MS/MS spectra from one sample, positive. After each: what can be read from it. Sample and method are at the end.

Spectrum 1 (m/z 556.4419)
x:89.060 h:9999 ann:C4H9O2+
x:133.086 h:6235 ann:C6H13O3+
x:177.112 h:1836 ann:C8H17O4+
x:371.228 h:1763 ann:C16H35O9+ (loss of C12H27N)
Assignment: Likely Octaethylene glycol monododecyl ether, CCCCCCCCCCCCOCCOCCOCCOCCOCCOCCOCCOCCO or a close isomer (C28H58O9, [M+NH4]+). Likely class: Organooxygen compounds. Estimated probability 0.74. Retention time: 6.9 min.
Candidates for C28H58O9 [M+NH4]+, with the chance of each: Octaethylene glycol monododecyl ether, CCCCCCCCCCCCOCCOCCOCCOCCOCCOCCOCCOCCO: 74% | something else: 26%

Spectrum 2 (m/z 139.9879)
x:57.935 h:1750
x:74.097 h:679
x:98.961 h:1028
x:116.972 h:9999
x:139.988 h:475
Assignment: Likely inorganic or metal-containing ion. This scan alone may not settle the call. Estimated probability 0.78. Retention time: 7.0 min.

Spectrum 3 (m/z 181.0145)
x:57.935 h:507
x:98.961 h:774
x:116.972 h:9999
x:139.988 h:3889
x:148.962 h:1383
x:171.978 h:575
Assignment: Likely inorganic or metal-containing ion. Estimated probability 0.80. Retention time: 7.0 min.

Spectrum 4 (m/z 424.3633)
x:89.060 h:9999
x:133.086 h:6855
x:151.097 h:695 ann:C6H15O4+
x:177.112 h:873
x:239.149 h:6699 ann:C10H23O6+ (loss of C12H27N)
Assignment: Likely Laureth-5, CCCCCCCCCCCCOCCOCCOCCOCCOCCO or a close isomer (C22H46O6, [M+NH4]+). Estimated probability 0.78. Retention time: 7.0 min.
Candidates for C22H46O6 [M+NH4]+, with the chance of each: Laureth-5, CCCCCCCCCCCCOCCOCCOCCOCCOCCO: 49% | CCCCCCCCCCC(C)OCCOCCOCCOCCOCCO: 17% | CCCCCCCCCC(CC)OCCOCCOCCOCCOCCO: 9% | CCCCCCCC(CCCC)OCCOCCOCCOCCOCCO: 4% | something else: 21%

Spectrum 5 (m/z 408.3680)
x:86.047 h:547
x:89.060 h:9999
x:100.969 h:591
x:106.027 h:483
x:110.022 h:554
x:110.102 h:595
x:130.869 h:509
x:133.086 h:6274
x:134.090 h:815
x:195.123 h:9003 ann:C8H19O5+
x:232.217 h:553
x:247.138 h:561
x:362.944 h:581
Assignment: [M+NH4]+ of C22H46O5; a weak lead is 2-[2-[2-(2-tetradecoxyethoxy)ethoxy]ethoxy]ethanol, CCCCCCCCCCCCCCOCCOCCOCCOCCO or something close to it. Likely class: Organooxygen compounds. Estimated probability 0.62. Retention time: 7.0 min.
Candidates for C22H46O5 [M+NH4]+, with the chance of each: 2-[2-[2-(2-tetradecoxyethoxy)ethoxy]ethoxy]ethanol, CCCCCCCCCCCCCCOCCOCCOCCOCCO: 62% | something else: 38%

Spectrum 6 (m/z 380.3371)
x:89.060 h:9999
x:107.070 h:463 ann:C4H11O3+
x:119.086 h:688 ann:C9H11+
x:133.086 h:4921
x:177.111 h:420
x:195.123 h:7904 ann:C8H19O5+ (loss of C12H27N)
x:291.939 h:422
x:353.830 h:458
Assignment: [M+NH4]+ of C20H42O5; a weak lead is 3,6,9,12-Tetraoxatetracosan-1-ol, CCCCCCCCCCCCOCCOCCOCCOCCO or something close to it. Likely class: Organooxygen compounds. Estimated probability 0.68. Retention time: 7.0 min.
Candidates for C20H42O5 [M+NH4]+, with the chance of each: 3,6,9,12-Tetraoxatetracosan-1-ol, CCCCCCCCCCCCOCCOCCOCCOCCO: 68% | 2-[2-[2-(2-dodecan-2-yloxyethoxy)ethoxy]ethoxy]ethanol, CCCCCCCCCCC(C)OCCOCCOCCOCCO: 9% | 2-[2-[2-(2-dodecan-3-yloxyethoxy)ethoxy]ethoxy]ethanol, CCCCCCCCCC(CC)OCCOCCOCCOCCO: 6% | something else: 17%

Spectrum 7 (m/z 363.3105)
x:89.060 h:9999
x:133.086 h:4253
x:151.097 h:1427 ann:C6H15O4+
x:177.112 h:452
x:195.123 h:4055 ann:C8H19O5+ (loss of C12H24)
Assignment: [M+H]+ of C20H42O5; a weak lead is 3,6,9,12-Tetraoxatetracosan-1-ol, CCCCCCCCCCCCOCCOCCOCCOCCO or something close to it. Likely class: Organooxygen compounds. Estimated probability 0.50. Retention time: 7.0 min.
Candidates for C20H42O5 [M+H]+, with the chance of each: 3,6,9,12-Tetraoxatetracosan-1-ol, CCCCCCCCCCCCOCCOCCOCCOCCO: 50% | 2-[2-[2-(2-dodecan-2-yloxyethoxy)ethoxy]ethoxy]ethanol, CCCCCCCCCCC(C)OCCOCCOCCOCCO: 8% | something else: 42%

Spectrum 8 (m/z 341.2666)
x:57.034 h:838 ann:C3H5O+
x:57.070 h:2435 ann:C4H9+
x:69.070 h:286 ann:C5H9+
x:71.086 h:2164 ann:C5H11+
x:81.070 h:313 ann:C6H9+
x:83.086 h:692 ann:C6H11+
x:85.101 h:1118 ann:C6H13+
x:95.086 h:1243 ann:C7H11+
x:97.101 h:308 ann:C7H13+
x:109.101 h:632 ann:C8H13+
x:111.117 h:194 ann:C8H15+
x:271.848 h:161
x:341.267 h:9999 ann:precursor
Assignment: [M+Na]+ of C18H38O4; a weak lead is Triethylene Glycol Monododecyl Ether, CCCCCCCCCCCCOCCOCCOCCO or something close to it. Another ion of the same compound would help confirm this. Estimated probability 0.51. Retention time: 7.0 min.

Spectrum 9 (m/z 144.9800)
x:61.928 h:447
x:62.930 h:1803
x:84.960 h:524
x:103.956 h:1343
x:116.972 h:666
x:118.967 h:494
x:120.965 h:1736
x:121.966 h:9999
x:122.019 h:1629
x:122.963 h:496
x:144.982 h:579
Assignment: Likely inorganic or metal-containing ion. Estimated probability 0.80. Retention time: 7.1 min.

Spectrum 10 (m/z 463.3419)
x:57.070 h:1738 ann:C4H9+
x:71.086 h:1747 ann:C5H11+
x:81.034 h:9999 ann:C5H5O+
x:81.070 h:449 ann:C6H9+
x:85.102 h:535 ann:C6H13+
x:95.086 h:588 ann:C7H11+
x:463.340 h:2069 ann:precursor
Assignment: Best ion formula, uncertain: C28H47O5+. Possibly formed in the source. Estimated probability 0.78. Retention time: 7.1 min.

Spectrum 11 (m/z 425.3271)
x:57.034 h:415 ann:C3H5O+
x:57.071 h:2641 ann:C4H9+
x:67.055 h:449 ann:C5H7+
x:71.086 h:2593 ann:C5H11+
x:81.070 h:757 ann:C6H9+
x:83.086 h:586 ann:C6H11+
x:85.029 h:9999 ann:C4H5O2+
x:85.101 h:1764 ann:C6H13+
x:89.060 h:1571
x:95.086 h:2378 ann:C7H11+
x:97.101 h:556 ann:C7H13+
x:109.101 h:609 ann:C8H13+
x:110.003 h:404
x:133.086 h:616
x:240.152 h:476
x:425.327 h:4545 ann:precursor
Assignment: Best ion formula, uncertain: C25H45O5+. Estimated probability 0.64. Retention time: 7.1 min.

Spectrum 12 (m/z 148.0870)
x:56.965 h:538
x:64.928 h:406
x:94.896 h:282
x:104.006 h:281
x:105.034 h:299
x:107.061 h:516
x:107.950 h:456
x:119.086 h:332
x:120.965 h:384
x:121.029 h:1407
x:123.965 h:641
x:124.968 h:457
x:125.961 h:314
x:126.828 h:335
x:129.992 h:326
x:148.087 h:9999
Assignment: Best ion formula, uncertain: C8H10N3+. This scan alone may not settle the call. Retention time: 7.1 min.

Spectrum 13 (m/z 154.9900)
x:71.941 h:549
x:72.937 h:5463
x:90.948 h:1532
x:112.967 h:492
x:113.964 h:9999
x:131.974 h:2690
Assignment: Likely inorganic or metal-containing ion. Estimated probability 0.80. Retention time: 7.1 min.

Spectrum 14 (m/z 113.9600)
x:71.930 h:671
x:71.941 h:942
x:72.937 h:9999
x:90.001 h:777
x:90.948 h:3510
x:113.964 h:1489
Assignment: Likely inorganic or metal-containing ion. Estimated probability 0.80. Retention time: 7.1 min.

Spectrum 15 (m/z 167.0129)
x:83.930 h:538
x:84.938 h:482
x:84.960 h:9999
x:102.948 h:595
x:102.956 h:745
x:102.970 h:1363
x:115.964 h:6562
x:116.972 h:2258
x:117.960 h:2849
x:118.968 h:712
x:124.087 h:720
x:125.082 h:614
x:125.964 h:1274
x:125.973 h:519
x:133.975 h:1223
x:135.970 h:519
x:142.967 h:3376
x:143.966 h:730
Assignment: Likely inorganic or metal-containing ion. Estimated probability 0.80. Retention time: 7.1 min.

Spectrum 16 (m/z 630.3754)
x:68.941 h:568
x:68.976 h:525
x:71.086 h:835 ann:C5H11+
x:86.097 h:7109 ann:C5H12N+
x:99.908 h:493
x:146.982 h:4563 ann:C2H5NaO4P+
x:210.113 h:2519 ann:C11H16NO3+
x:290.079 h:845
x:447.309 h:9999
x:545.736 h:629
x:571.302 h:3149 ann:C27H49NaO9P+ (loss of C3H9N)
x:623.511 h:803
Assignment: A weak lead: PC 22:1;O, C30H58NO9P, [M+Na]+. Estimated probability 0.63. Retention time: 7.1 min.

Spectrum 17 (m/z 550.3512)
x:57.034 h:511 ann:C3H5O+
x:85.029 h:6977 ann:C4H5O2+
x:86.096 h:608 ann:C5H12N+
x:104.107 h:2939 ann:C5H14NO+
x:110.060 h:485 ann:C6H8NO+
x:148.046 h:420
x:159.065 h:9999 ann:C7H11O4+
x:184.073 h:3857 ann:C5H15NO4P+
x:267.715 h:448
x:294.316 h:2369 ann:C20H40N+
x:295.315 h:531
x:382.414 h:484
x:392.291 h:3283 ann:C24H40O4+•
Assignment: A weak lead: PE O-22:2;O, C27H52NO8P, [M+H]+. Estimated probability 0.82. Retention time: 7.1 min.

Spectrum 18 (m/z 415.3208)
x:57.071 h:331 ann:C4H9+
x:93.070 h:616 ann:C7H9+
x:106.050 h:826
x:173.132 h:379 ann:C13H17+
x:177.167 h:423
x:187.169 h:483 ann:C11H23O2+
x:226.246 h:346
x:247.170 h:378 ann:C16H23O2+ (loss of C11H20O)
x:261.186 h:453 ann:C17H25O2+ (loss of C10H18O)
x:275.164 h:859 ann:C17H23O3+ (loss of C10H20)
x:289.217 h:2734 ann:C19H29O2+ (loss of C8H14O)
x:346.137 h:461
x:363.748 h:398
x:415.321 h:9999 ann:precursor
Assignment: Best ion formula, uncertain: C27H43O3+. Estimated probability 0.88. Retention time: 7.1 min.

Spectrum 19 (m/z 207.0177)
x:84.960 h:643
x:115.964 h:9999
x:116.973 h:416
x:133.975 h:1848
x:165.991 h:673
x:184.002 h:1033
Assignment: Likely inorganic or metal-containing ion. Estimated probability 0.80. Retention time: 7.2 min.

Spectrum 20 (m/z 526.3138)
x:57.070 h:1664 ann:C4H9+
x:60.045 h:1108 ann:C2H6NO+
x:71.086 h:1351 ann:C5H11+
x:81.070 h:742 ann:C6H9+
x:83.086 h:547 ann:C6H11+
x:85.101 h:1060 ann:C6H13+
x:88.039 h:6586 ann:C3H6NO2+
x:95.086 h:1135 ann:C7H11+
x:97.101 h:640 ann:C7H13+
x:98.984 h:1146 ann:H4O4P+
x:106.050 h:3859 ann:C3H8NO3+
x:109.101 h:683 ann:C8H13+
x:155.010 h:3918 ann:C3H8O5P+
x:173.021 h:743 ann:C3H10O6P+
x:341.305 h:9999 ann:C21H41O3+ (loss of C3H8NO6P)
x:342.309 h:886
x:354.300 h:939 ann:C21H40NO3+ (loss of C3H9O6P)
x:421.272 h:903 ann:C21H42O6P+ (loss of C3H7NO3)
Assignment: A weak lead: LPS 18:0, C24H48NO9P, [M+H]+. Estimated probability 0.70. Retention time: 7.2 min.

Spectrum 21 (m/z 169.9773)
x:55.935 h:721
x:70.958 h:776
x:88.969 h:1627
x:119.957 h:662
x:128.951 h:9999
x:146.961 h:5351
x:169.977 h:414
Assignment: Likely inorganic or metal-containing ion. Estimated probability 0.80. Retention time: 7.2 min.

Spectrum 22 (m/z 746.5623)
x:86.097 h:644
x:87.044 h:994 ann:C4H7O2+
x:89.060 h:9999 ann:C4H9O2+
x:133.086 h:5663 ann:C6H13O3+
x:177.112 h:1257 ann:C8H17O4+
x:184.073 h:925
Assignment: Best ion formula, uncertain: C37H80NO13+. Likely class: Organooxygen compounds. Estimated probability 0.66. Retention time: 7.2 min.
Candidates for C37H76O13 [M+NH4]+, with the chance of each: CCCCCCCCCCCCCOCCOCCOCCOCCOCCOCCOCCOCCOCCOCCOCCOCCO: 16% | CCCCCCCCCCCC(C)OCCOCCOCCOCCOCCOCCOCCOCCOCCOCCOCCOCCO (in silico): 6% | something else: 78%

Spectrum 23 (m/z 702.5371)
x:87.044 h:959 ann:C4H7O2+
x:89.060 h:9999 ann:C4H9O2+
x:133.086 h:6391 ann:C6H13O3+
x:177.112 h:1629 ann:C8H17O4+
Assignment: Likely formula C35H72O12 ([M+NH4]+, ion C35H76NO12+). Likely class: Organooxygen compounds. Estimated probability 0.86. Retention time: 7.2 min.
Candidates for C35H72O12 [M+NH4]+, with the chance of each: CCCCCCCCCCCCCOCCOCCOCCOCCOCCOCCOCCOCCOCCOCCOCCO: 46% | CC(C)CCCCCCCCCCOCCOCCOCCOCCOCCOCCOCCOCCOCCOCCOCCO: 4% | something else: 50%

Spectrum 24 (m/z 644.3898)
x:57.070 h:2403 ann:C4H9+
x:67.055 h:562 ann:C5H7+
x:70.066 h:496 ann:C4H8N+
x:71.049 h:515 ann:C4H7O+
x:71.086 h:1797 ann:C5H11+
x:81.034 h:9999 ann:C5H5O+
x:81.070 h:729 ann:C6H9+
x:85.101 h:887 ann:C6H13+
x:86.097 h:2893 ann:C5H12N+
x:95.086 h:778 ann:C7H11+
x:97.101 h:520 ann:C7H13+
x:135.081 h:2636 ann:C9H11O+
x:146.982 h:2054 ann:C2H5NaO4P+
x:163.076 h:969 ann:C10H11O2+
x:461.327 h:3657 ann:C28H45O5+ (loss of C3H15NNaO4P)
x:503.372 h:7465 ann:C29H52NaO5+ (loss of C2H8NO4P)
x:504.377 h:727
x:585.316 h:504 ann:C28H51NaO9P+ (loss of C3H9N)
Assignment: A weak lead: PC 23:1;O, C31H60NO9P, [M+Na]+. This scan alone may not settle the call. Estimated probability 0.56. Retention time: 7.3 min.

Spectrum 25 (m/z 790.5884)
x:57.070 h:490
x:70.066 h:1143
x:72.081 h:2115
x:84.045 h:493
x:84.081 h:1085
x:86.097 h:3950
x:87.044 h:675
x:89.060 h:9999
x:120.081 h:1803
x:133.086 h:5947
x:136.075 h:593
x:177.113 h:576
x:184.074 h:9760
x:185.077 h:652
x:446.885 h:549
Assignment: Small ions: 133.086 C6H13O3+, 120.081 C8H10N+, 89.060 C4H9O2+, 87.044 C4H7O2+, 86.097 C5H12N+, 84.081 C5H10N+, 72.081 C4H10N+, 70.066 C4H8N+. Possible markers: 133.086 (polyethylene glycol unit), 120.081 (phenylalanine immonium), 89.060 (polyethylene glycol unit). Retention time: 7.3 min.

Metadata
Source: Mus musculus
Mass spectrometer: Q Exactive
Preparation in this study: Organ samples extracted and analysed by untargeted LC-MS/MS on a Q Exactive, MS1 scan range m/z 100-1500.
Material: brain
Sex: female
Dataset: ABX 3D Mouse Plates 22-28
Tags: 3DMouse
